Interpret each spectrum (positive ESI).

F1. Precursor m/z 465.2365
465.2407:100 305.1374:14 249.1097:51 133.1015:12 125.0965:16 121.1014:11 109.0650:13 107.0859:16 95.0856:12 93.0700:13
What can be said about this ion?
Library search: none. Tentative formulas, best first: C25H34N2NaO5+, score 0.10; C23H37N4O2S2+, score 0.09. By mass alone: 133.1015 C10H13+, 121.1014 C9H13+, 109.0650 C7H9O+, 107.0859 C8H11+, 95.0856 C7H11+, 93.0700 C7H9+. Eluted at 4.5 min.

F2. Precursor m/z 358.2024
358.2017:4[precursor] 340.2854:9 280.2628:6 262.2534:8 191.1069:100[C12H15O2+] 161.0964:22[C11H13O+] 135.0808:26 119.0854:3 107.0494:4 93.0701:4
Annotation?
Likely Bisphenol A diglycidyl ether, CC(C)(c1ccc(OCC2CO2)cc1)c1ccc(OCC2CO2)cc1 (C21H24O4, [M+NH4]+). Class: Benzene and substituted derivatives. Confidence 0.85. Eluted at 5.7 min.
Candidates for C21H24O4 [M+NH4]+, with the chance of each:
- Bisphenol A diglycidyl ether, CC(C)(c1ccc(OCC2CO2)cc1)c1ccc(OCC2CO2)cc1: 85%
- not listed: 15%

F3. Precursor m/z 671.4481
671.4534:100[precursor] 159.1172:6[C12H15+] 133.0865:6 125.0966:9 119.0857:6[C9H11+] 107.0856:12[C8H11+] 95.0859:8[C7H11+] 93.0705:7[C7H9+] 89.0602:10 81.0702:7[C6H9+]
Best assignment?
Best ion formula, uncertain: C38H64NaO8+. This ion alone may not settle the call. Confidence 0.57. Eluted at 5.9 min.

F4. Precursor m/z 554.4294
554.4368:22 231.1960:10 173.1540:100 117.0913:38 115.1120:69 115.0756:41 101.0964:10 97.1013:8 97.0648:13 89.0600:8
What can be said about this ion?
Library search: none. Formula: undetermined. By mass alone: 173.1540 C10H21O2+, 117.0913 C6H13O2+, 115.1120 C7H15O+, 115.0756 C6H11O2+, 101.0964 C6H13O+, 97.1013 C7H13+, 97.0648 C6H9O+, 89.0600 C4H9O2+. Eluted at 6.5 min.

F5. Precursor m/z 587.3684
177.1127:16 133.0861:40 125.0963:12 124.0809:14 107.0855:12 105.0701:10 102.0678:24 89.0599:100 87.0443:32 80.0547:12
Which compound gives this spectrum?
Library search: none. Formula: undetermined. By mass alone: 133.0861 C6H13O3+, 107.0855 C8H11+, 105.0701 C8H9+, 89.0599 C4H9O2+, 87.0443 C4H7O2+. Commonly read as 133.0861 (polyethylene glycol unit), 89.0599 (polyethylene glycol unit), though other structures fit. Eluted at 4.4 min.

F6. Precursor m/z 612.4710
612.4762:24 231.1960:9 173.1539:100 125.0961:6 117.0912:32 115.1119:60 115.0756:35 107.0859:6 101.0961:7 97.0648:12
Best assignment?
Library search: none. Formula: undetermined. By mass alone: 173.1539 C10H21O2+, 117.0912 C6H13O2+, 115.1119 C7H15O+, 115.0756 C6H11O2+, 107.0859 C8H11+, 101.0961 C6H13O+, 97.0648 C6H9O+. Eluted at 6.7 min.

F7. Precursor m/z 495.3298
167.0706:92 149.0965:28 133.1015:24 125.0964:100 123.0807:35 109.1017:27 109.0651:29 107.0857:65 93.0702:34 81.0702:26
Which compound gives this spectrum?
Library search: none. Tentative formulas, best first: C23H47N2O9+, score 0.13. By mass alone: 167.0706 C9H11O3+, 149.0965 C10H13O+, 133.1015 C10H13+, 123.0807 C8H11O+, 109.1017 C8H13+, 109.0651 C7H9O+, 107.0857 C8H11+, 93.0702 C7H9+, 81.0702 C6H9+. Eluted at 4.6 min.

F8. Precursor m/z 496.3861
496.3929:20 231.1954:11[C13H27O3+] 173.1539:100[C10H21O2+] 117.0913:32[C6H13O2+] 115.1120:60[C7H15O+] 115.0756:44[C6H11O2+] 109.1014:8[C8H13+] 97.0650:18[C6H9O+] 95.0857:9[C7H11+] 93.0701:9[C7H9+]
What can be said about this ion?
Best ion formula, uncertain: C25H54NO8+. The call may need more than this one scan. Confidence 0.57. Eluted at 6.2 min.
Candidates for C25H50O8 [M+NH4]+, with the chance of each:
- CCCCCCCCCCCCCOCCOCCOCCOCCOCCOCC(=O)O: 32%
- not listed: 68%

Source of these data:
Study organism: Homo sapiens
Mass spectrometer: Q Exactive
This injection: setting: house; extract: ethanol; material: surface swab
Study: Homechem LCMS data
